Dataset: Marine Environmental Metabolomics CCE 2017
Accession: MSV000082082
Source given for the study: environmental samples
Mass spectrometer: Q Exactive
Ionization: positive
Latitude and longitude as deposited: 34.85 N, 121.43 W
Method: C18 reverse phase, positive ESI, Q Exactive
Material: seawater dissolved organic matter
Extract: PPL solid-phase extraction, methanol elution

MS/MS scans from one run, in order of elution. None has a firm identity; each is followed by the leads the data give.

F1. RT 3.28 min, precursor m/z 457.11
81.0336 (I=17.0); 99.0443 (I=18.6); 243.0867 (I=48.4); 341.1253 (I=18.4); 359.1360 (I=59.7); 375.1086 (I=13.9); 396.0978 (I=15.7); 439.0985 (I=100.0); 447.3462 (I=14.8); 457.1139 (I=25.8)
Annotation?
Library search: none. No confident formula. Low-mass fragments fit 99.0443 C5H7O2+, 81.0336 C5H5O+.

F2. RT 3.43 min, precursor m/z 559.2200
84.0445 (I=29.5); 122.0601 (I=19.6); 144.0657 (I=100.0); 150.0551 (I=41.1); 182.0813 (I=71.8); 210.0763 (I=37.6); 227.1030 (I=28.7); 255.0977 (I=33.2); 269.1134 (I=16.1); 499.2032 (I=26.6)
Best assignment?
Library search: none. No confident formula. Low-mass fragments fit 144.0657 C6H10NO3+, 122.0601 C7H8NO+, 84.0445 C4H6NO+.

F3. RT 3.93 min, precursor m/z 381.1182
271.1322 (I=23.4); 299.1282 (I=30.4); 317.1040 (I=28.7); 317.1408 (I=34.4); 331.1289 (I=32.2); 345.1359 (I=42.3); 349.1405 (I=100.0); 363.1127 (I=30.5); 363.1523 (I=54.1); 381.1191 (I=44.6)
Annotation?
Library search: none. No confident formula.

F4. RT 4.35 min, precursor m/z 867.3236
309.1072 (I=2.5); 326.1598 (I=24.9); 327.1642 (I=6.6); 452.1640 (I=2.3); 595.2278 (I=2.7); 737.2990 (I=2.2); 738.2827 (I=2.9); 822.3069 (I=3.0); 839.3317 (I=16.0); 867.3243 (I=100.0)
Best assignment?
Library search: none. No confident formula.

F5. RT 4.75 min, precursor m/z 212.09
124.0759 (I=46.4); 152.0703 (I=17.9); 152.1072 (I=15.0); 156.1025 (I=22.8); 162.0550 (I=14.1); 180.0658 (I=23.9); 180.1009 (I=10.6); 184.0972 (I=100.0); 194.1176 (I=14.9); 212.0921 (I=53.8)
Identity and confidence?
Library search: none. No confident formula. Low-mass fragments fit 156.1025 C8H14NO2+, 152.1072 C9H14NO+, 152.0703 C8H10NO2+, 124.0759 C7H10NO+.

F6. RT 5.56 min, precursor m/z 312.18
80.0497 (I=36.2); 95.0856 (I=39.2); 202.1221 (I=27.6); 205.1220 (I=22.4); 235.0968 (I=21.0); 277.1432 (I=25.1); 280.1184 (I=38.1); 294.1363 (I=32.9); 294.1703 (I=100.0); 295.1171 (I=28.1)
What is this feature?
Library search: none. No confident formula. Low-mass fragments fit 95.0856 C7H11+, 80.0497 C5H6N+.

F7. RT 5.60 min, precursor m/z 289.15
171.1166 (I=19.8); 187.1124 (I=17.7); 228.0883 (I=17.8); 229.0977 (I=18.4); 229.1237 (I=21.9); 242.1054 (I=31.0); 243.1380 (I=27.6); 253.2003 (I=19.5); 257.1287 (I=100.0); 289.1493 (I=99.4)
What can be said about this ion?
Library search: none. No confident formula.

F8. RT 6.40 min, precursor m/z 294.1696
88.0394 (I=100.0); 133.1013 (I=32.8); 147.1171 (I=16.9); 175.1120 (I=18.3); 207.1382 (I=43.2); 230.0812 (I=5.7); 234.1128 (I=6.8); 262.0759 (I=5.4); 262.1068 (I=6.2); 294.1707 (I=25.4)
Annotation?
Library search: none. No confident formula. Low-mass fragments fit 147.1171 C11H15+, 133.1013 C10H13+, 88.0394 C3H6NO2+.

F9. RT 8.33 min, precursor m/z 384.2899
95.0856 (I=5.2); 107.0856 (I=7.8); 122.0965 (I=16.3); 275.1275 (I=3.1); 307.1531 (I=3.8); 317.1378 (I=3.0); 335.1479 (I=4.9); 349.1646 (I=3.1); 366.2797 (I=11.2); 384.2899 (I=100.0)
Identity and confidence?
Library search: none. No confident formula. Low-mass fragments fit 122.0965 C8H12N+, 107.0856 C8H11+, 95.0856 C7H11+.

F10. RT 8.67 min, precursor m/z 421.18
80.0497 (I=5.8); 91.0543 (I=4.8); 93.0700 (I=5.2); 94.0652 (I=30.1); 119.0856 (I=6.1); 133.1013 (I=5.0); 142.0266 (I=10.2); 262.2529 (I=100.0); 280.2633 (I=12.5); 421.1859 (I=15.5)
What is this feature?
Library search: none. No confident formula. Low-mass fragments fit 133.1013 C10H13+, 119.0856 C9H11+, 94.0652 C6H8N+, 93.0700 C7H9+, 80.0497 C5H6N+.

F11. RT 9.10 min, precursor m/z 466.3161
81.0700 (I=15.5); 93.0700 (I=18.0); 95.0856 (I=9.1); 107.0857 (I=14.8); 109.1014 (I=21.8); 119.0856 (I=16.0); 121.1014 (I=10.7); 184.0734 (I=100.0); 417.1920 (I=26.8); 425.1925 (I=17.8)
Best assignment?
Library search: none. No confident formula. Low-mass fragments fit 119.0856 C9H11+, 109.1014 C8H13+, 107.0857 C8H11+, 93.0700 C7H9+, 81.0700 C6H9+.

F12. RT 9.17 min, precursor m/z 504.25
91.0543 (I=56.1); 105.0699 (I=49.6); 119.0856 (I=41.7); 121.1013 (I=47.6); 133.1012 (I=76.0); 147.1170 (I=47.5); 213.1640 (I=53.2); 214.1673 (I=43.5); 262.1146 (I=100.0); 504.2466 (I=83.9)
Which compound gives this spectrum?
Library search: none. No confident formula. Low-mass fragments fit 147.1170 C11H15+, 133.1012 C10H13+, 121.1013 C9H13+, 105.0699 C8H9+, 91.0543 C7H7+.

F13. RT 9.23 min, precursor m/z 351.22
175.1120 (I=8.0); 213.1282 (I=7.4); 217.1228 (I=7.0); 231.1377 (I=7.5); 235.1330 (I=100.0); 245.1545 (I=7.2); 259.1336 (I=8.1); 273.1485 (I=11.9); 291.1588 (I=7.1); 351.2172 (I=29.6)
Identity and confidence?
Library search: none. No confident formula.

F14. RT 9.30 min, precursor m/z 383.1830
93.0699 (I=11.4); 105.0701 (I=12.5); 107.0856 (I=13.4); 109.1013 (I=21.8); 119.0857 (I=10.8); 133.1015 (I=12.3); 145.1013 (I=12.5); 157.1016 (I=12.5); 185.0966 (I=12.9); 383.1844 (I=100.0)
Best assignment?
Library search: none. No confident formula. Low-mass fragments fit 133.1015 C10H13+, 109.1013 C8H13+, 107.0856 C8H11+, 105.0701 C8H9+, 93.0699 C7H9+.

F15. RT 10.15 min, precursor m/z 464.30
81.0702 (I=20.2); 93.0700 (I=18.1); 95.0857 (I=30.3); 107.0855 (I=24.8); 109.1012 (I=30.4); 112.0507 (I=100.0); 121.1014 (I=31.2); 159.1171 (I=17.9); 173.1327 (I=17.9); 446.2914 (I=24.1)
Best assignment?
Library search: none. No confident formula. Low-mass fragments fit 121.1014 C9H13+, 112.0507 C4H6N3O+, 109.1012 C8H13+, 107.0855 C8H11+, 95.0857 C7H11+.
